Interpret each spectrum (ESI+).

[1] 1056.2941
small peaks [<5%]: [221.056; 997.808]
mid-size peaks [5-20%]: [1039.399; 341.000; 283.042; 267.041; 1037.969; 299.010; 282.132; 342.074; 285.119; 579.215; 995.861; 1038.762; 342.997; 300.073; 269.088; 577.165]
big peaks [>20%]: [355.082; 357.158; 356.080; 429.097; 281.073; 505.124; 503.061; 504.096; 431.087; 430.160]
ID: Likely siloxane background ion. A better scan would help confirm this. (p = 0.93). Retention 25.2 min.

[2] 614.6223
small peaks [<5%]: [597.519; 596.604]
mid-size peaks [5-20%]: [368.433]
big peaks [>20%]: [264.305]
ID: Best ion formula, uncertain: C42H80NO+. This ion alone may not settle the call. Some main peaks are unassigned, so the spectrum may be mixed. Retention 25.4 min.

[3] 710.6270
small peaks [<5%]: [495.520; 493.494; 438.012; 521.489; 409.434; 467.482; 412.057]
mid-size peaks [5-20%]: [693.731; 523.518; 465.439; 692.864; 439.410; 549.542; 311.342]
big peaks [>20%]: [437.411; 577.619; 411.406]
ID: Ion formula C43H84NO6+; adduct and structure open. A better scan would help confirm this. Retention 25.5 min.

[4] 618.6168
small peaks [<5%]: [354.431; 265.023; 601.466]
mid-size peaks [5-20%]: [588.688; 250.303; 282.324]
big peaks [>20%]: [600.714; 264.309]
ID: Ion formula C41H80NO2+; adduct and structure open. A better scan would help confirm this. Some main peaks are unassigned, so the spectrum may be mixed. Retention 25.0 min.

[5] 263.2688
small peaks [<5%]: [104.992; 146.154; 245.152; 245.226; 123.080]
big peaks [>20%]: [132.138 [C7H18NO+]]
ID: Best ion formula, uncertain: C14H35N2O2+. (p = 0.74). Retention 25.4 min.

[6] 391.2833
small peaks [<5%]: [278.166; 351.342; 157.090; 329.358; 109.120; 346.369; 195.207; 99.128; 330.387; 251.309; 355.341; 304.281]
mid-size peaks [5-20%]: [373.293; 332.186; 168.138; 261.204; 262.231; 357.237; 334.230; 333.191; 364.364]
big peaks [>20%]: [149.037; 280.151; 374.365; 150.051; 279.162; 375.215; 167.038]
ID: Best ion formula, uncertain: C24H39O4+. Retention 25.8 min.

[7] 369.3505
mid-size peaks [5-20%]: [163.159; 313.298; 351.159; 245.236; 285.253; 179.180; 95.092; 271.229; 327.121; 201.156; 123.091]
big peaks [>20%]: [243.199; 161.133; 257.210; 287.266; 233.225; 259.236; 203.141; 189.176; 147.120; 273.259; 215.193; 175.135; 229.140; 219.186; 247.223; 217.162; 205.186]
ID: Ion formula C27H45+; adduct and structure open. A better scan would help confirm this. Some main peaks are unassigned, so the spectrum may be mixed. Retention 25.5 min.

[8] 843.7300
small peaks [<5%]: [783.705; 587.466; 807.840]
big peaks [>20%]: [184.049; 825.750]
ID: Probably SM 44:1;O2, C49H99N2O6P, as [M+H]+. A better scan would help confirm this. (p = 0.77). Retention 25.1 min.

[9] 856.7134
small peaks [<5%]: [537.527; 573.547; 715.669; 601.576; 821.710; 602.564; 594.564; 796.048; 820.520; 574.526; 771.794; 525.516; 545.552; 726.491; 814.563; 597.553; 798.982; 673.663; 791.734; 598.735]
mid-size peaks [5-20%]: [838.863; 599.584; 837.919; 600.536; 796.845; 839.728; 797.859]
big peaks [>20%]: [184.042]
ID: Best ion formula, uncertain: C50H99NO7P+. A better scan would help confirm this. Retention 25.1 min.

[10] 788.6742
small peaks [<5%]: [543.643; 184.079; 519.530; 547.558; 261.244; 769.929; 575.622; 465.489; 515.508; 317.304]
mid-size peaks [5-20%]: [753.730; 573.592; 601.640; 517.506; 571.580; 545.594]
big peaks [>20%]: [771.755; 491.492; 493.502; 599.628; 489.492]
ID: Best ion formula, uncertain: C49H90NO6+. A better scan would help confirm this. Retention 25.7 min.

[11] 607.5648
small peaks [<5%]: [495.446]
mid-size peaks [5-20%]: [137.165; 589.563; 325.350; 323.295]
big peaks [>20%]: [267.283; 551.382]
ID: Ion formula C39H75O4+; adduct and structure open. A better scan would help confirm this. Retention 25.1 min.

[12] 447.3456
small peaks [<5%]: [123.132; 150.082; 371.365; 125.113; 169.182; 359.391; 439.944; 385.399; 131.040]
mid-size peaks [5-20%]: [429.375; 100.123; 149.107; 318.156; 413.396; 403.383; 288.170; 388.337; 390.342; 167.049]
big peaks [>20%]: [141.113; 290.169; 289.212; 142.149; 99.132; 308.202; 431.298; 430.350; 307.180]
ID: Best ion formula, uncertain: C28H47O4+. A better scan would help confirm this. Some main peaks are unassigned, so the spectrum may be mixed. Retention 25.3 min.

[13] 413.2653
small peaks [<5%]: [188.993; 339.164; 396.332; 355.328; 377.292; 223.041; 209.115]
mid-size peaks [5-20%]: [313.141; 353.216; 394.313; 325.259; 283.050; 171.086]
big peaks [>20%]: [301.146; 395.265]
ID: Best ion formula, uncertain: C24H38NaO4+. A better scan would help confirm this. Retention 25.1 min.

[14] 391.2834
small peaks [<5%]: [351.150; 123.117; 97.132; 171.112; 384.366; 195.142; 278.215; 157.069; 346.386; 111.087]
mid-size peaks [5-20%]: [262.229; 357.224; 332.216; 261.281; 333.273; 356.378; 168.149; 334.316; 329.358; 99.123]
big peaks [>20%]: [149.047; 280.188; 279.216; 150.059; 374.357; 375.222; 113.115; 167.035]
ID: Ion formula C24H39O4+; adduct and structure open. A better scan would help confirm this. Some main peaks are unassigned, so the spectrum may be mixed. Retention 25.1 min.

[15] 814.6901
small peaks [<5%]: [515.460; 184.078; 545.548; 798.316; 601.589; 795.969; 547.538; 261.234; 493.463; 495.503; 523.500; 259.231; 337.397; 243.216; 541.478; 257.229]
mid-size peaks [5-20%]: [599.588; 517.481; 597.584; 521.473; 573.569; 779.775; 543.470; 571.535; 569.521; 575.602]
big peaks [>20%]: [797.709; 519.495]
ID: Best ion formula, uncertain: C51H92NO6+. Retention 25.9 min.

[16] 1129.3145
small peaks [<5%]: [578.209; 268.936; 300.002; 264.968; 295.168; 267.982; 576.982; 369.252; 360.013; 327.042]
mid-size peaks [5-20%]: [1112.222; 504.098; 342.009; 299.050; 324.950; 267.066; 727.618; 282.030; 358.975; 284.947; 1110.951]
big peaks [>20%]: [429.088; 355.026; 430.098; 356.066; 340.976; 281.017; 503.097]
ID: Likely siloxane background ion. A better scan would help confirm this. (p = 0.93). Retention 25.5 min.

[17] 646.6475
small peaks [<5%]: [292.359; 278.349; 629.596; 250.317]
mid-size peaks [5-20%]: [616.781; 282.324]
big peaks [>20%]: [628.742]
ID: Likely inorganic or metal-containing ion. (p = 0.65). Retention 25.8 min.

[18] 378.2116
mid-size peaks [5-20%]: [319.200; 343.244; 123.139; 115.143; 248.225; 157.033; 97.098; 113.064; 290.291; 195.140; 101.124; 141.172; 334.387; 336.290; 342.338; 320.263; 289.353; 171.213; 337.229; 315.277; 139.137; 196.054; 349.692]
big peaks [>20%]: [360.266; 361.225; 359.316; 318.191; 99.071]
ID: Best ion formula, uncertain: C17H32NO8+. A better scan would help confirm this. Retention 24.9 min.

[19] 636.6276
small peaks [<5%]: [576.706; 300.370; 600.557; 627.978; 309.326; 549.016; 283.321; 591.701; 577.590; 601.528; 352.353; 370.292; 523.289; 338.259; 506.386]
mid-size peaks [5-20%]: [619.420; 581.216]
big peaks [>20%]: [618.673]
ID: Ion formula C41H82NO3+; adduct and structure open. A better scan would help confirm this. Some main peaks are unassigned, so the spectrum may be mixed. Retention 25.0 min.

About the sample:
Instrument: LTQ Velos ETD
Study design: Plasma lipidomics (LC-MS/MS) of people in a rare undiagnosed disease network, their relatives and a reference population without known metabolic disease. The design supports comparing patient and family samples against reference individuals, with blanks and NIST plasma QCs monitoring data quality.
Method: LC-MS/MS lipidomics positive mode
Run type: pooled QC
Project: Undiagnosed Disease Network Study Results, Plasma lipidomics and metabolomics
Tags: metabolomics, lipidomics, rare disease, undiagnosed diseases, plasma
